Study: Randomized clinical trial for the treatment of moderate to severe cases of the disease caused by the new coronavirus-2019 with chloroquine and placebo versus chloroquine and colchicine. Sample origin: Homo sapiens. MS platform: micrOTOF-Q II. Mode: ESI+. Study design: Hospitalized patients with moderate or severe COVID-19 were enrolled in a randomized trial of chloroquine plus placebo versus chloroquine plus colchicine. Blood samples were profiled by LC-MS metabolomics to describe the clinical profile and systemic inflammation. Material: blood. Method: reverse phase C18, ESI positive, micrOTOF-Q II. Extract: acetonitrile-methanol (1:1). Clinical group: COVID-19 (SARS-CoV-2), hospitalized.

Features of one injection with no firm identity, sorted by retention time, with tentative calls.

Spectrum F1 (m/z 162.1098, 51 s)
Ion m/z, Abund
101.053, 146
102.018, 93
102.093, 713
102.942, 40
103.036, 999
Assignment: Neutral losses: C3H9N to 103.036.

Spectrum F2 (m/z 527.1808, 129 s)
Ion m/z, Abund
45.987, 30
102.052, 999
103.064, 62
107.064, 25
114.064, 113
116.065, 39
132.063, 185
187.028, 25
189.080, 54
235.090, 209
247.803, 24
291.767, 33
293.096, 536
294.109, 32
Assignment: No annotation.

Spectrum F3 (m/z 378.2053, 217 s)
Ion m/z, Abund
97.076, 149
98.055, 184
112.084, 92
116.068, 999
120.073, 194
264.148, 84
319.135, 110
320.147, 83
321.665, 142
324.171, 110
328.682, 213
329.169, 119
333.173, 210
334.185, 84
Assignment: Neutral losses: 3 H2O to 324.171, C3H9N to 319.135. Small ions: 97.076 C5H9N2+.

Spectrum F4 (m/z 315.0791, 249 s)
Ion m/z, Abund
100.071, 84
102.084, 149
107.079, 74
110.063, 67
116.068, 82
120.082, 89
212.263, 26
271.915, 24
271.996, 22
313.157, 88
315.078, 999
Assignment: Ion formula C10H16N2NaO8+; adduct and structure open. This ion alone may not settle the call.

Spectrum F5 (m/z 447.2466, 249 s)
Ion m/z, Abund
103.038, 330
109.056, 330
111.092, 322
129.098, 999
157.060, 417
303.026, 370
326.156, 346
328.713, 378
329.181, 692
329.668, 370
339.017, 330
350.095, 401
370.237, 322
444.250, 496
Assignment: Small ions: 111.092 C6H11N2+, 103.038 C4H7O3+.

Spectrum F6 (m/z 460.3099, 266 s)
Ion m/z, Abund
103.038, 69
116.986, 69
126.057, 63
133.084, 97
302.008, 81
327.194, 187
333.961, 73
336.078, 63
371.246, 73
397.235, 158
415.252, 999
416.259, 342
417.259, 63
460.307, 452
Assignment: Neutral losses: C2H7N to 415.252. Small ions: 103.038 C4H7O3+.

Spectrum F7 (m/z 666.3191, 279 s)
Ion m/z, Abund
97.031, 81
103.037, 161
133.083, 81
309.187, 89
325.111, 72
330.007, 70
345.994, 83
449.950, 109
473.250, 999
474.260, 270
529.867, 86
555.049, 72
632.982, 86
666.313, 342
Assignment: Small ions: 103.037 C4H7O3+.

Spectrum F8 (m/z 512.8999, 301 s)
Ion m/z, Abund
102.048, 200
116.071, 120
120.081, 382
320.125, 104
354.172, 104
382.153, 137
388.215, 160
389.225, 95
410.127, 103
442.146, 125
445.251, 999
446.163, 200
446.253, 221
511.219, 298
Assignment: Small ions: 120.081 C8H10N+, 116.071 C5H10NO2+. Often a marker: 120.081 (phenylalanine immonium); isomers are possible.

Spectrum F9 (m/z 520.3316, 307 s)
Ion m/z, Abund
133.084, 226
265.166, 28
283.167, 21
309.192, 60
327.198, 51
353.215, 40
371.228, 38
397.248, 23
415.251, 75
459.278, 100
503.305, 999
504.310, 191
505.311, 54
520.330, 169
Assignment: Likely undecaethylene glycol, OCCOCCOCCOCCOCCOCCOCCOCCOCCOCCOCCO (C22H46O12, [M+NH4]+).
Peak assignments: m/z 520.330 C22H50NO12+ precursor; m/z 503.305 C22H47O12+ (NH3 lost); m/z 459.278 C20H43O11+ (C2H7NO lost); m/z 415.251 C18H39O10+ (C4H11NO2 lost); m/z 327.198 C14H31O8+ (C8H19NO4 lost); m/z 133.084 C6H13O3+
Candidates for C22H46O12 [M+NH4]+, with the chance of each: undecaethylene glycol, OCCOCCOCCOCCOCCOCCOCCOCCOCCOCCOCCO (84%); not listed (16%)

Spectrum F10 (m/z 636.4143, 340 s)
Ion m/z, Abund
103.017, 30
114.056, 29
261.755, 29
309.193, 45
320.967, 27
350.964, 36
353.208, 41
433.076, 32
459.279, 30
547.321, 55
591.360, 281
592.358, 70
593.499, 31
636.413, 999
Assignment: Neutral losses: C2H7N to 591.360. Small ions: 114.056 C5H8NO2+.

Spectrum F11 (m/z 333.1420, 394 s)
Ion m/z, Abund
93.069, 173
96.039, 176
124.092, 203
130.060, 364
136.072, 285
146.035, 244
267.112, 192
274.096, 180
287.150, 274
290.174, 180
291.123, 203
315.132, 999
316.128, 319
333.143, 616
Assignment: Neutral losses: H2O to 315.132.

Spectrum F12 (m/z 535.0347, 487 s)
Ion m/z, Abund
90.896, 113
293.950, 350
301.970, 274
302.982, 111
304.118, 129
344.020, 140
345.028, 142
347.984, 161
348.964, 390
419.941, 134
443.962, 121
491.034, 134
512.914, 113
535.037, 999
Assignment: Formula candidates: C14H21N2O16P2+, score 0.09.

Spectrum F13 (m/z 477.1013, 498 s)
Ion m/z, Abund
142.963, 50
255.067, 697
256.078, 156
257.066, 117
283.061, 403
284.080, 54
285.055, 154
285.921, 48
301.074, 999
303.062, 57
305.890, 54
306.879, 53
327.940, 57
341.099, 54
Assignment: Tentatively CN1C(=O)C(OC2OC(C(=O)O)C(O)C(O)C2O)N=C(c2ccccc2)c2cc(Cl)ccc21 or a related isomer (C22H21ClN2O8, [M+H]+).
Peak assignments: m/z 301.074 C16H14ClN2O2+ (C6H8O6 lost); m/z 255.067 C15H12ClN2+; m/z 142.963 C4ClN2O2+
Candidates for C22H21ClN2O8 [M+H]+, with the chance of each: CN1C(=O)C(OC2OC(C(=O)O)C(O)C(O)C2O)N=C(c2ccccc2)c2cc(Cl)ccc21 (51%); not listed (49%)

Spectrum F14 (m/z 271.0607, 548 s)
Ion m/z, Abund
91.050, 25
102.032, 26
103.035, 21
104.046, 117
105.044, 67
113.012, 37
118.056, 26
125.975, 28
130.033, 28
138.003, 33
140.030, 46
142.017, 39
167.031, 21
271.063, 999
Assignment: Tentative composition C15H12ClN2O+. A better scan would help confirm this.

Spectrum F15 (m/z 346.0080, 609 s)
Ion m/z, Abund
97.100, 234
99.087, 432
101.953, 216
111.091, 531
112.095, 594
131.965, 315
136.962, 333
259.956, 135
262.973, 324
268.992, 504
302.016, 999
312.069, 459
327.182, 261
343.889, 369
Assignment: Neutral losses: CO2 to 302.016. Small ions: 97.100 C7H13+.

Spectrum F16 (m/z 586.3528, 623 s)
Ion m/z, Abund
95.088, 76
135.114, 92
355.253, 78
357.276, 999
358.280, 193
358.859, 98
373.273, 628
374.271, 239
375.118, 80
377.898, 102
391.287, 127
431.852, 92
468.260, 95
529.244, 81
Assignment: Tentative composition C30H52NO10+. A better scan would help confirm this.
Peak assignments: m/z 468.260 C24H38NO8+ (C6H14O2 lost); m/z 374.271 C23H36NO3+; m/z 373.273 C24H37O3+; m/z 357.276 C24H37O2+

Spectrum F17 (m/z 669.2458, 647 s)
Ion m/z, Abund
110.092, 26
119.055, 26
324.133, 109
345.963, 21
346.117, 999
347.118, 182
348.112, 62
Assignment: Likely Gliclazide, Cc1ccc(S(=O)(=O)NC(=O)NN2CC3CCCC3C2)cc1 (C15H21N3O3S, [2M+Na]+). This ion alone may not settle the call.

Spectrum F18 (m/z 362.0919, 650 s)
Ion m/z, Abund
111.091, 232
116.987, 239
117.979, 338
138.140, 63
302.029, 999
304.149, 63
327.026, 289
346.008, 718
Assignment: Ion formula C15H21KN3O3S+; adduct and structure open. This ion alone may not settle the call. Some main peaks are unassigned, so the spectrum may be mixed.

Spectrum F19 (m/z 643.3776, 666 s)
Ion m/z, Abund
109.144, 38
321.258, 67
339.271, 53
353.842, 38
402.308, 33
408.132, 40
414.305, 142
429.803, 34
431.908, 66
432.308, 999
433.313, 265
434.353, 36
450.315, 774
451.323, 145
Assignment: Ion C32H55N2O11+, likely [M+NH4]+ of C32H51NO11; structure open.
Peak assignments: m/z 432.308 C26H42NO4+; m/z 339.271 C24H35O+; m/z 321.258 C24H33+
Candidates for C32H51NO11 [M+NH4]+, with the chance of each: Glycochenodeoxycholic acid 3-glucuronide, CC(CCC(=O)NCC(=O)O)C1CCC2C3C(O)CC4CC(OC5OC(C(=O)O)C(O)C(O)C5O)CCC4(C)C3CCC12C (18%); CC(CCC(=O)NCC(=O)O)C1CCC2C3CCC4CC(OC5OC(C(=O)O)C(O)C(O)C5O)CCC4(C)C3CC(O)C12C (in silico) (7%); not listed (75%)

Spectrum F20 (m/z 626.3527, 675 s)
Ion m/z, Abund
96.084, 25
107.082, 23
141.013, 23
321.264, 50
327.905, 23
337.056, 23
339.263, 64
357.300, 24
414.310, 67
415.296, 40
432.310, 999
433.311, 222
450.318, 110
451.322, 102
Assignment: Ion C32H52NO11+, likely [M+H]+ of C32H51NO11; structure open. Class: Steroids and steroid derivatives. A better scan would help confirm this.
Peak assignments: m/z 450.318 C26H44NO5+ (C6H8O6 lost); m/z 432.310 C26H42NO4+ (C6H10O7 lost); m/z 321.264 C17H37O5+
Candidates for C32H51NO11 [M+H]+, with the chance of each: Glycochenodeoxycholic acid 3-glucuronide, CC(CCC(=O)NCC(=O)O)C1CCC2C3C(O)CC4CC(OC5OC(C(=O)O)C(O)C(O)C5O)CCC4(C)C3CCC12C (21%); CC(CCC(=O)NCC(=O)O)C1CCC2C3CCC4CC(OC5OC(C(=O)O)C(O)C(O)C5O)CCC4(C)C3CC(O)C12C (in silico) (4%); not listed (75%)

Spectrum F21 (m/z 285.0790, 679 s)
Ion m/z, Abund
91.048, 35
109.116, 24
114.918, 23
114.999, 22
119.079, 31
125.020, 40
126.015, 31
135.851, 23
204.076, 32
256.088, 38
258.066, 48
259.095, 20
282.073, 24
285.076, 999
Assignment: Neutral losses: HCN to 258.066.

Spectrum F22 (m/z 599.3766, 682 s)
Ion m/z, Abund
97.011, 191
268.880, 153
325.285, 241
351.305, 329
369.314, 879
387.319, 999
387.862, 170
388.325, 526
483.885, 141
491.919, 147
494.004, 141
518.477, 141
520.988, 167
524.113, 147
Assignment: Tentative composition C32H55O10+.

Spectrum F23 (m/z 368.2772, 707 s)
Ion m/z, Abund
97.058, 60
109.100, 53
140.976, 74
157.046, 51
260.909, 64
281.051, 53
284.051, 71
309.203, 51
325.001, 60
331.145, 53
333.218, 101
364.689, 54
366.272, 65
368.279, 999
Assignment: Neutral losses: C3H9N to 309.203.

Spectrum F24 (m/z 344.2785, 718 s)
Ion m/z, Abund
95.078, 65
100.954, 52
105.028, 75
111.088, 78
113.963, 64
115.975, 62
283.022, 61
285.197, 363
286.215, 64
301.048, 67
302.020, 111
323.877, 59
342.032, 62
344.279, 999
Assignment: Tentative composition C19H38NO4+. A better scan would help confirm this.

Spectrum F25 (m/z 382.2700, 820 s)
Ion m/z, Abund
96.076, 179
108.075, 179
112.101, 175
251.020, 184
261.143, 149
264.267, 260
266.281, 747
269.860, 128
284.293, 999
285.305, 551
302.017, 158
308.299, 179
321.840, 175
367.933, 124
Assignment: Probably SPBP 18:0;O2, C18H40NO5P, as [M+H]+.

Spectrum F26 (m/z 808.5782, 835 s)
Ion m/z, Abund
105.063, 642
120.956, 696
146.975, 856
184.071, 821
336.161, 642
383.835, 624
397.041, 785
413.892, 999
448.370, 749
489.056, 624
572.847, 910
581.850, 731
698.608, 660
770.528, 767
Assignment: Tentative composition C44H84NNaO8P+. This ion alone may not settle the call. Some main peaks are unassigned, so the spectrum may be mixed.

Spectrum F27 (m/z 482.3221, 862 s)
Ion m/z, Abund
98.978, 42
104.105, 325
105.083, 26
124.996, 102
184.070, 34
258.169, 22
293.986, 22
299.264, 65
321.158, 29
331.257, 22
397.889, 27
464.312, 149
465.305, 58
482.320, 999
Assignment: Neutral losses: H2O to 464.312. Small ions: 104.105 C5H14NO+. Often a marker: 104.105 (choline); isomers are possible.

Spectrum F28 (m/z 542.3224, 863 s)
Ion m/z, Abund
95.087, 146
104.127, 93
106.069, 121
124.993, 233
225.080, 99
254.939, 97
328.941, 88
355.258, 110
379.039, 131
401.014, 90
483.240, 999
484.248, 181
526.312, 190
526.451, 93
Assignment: Ion formula C26H50NNaO7P+; adduct and structure open. This ion alone may not settle the call.

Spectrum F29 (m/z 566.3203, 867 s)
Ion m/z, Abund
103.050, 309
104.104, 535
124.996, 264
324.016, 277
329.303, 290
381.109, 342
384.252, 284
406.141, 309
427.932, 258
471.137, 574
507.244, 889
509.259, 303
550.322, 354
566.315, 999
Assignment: Ion formula C28H50NNaO7P+; adduct and structure open. This ion alone may not settle the call. Some main peaks are unassigned, so the spectrum may be mixed.
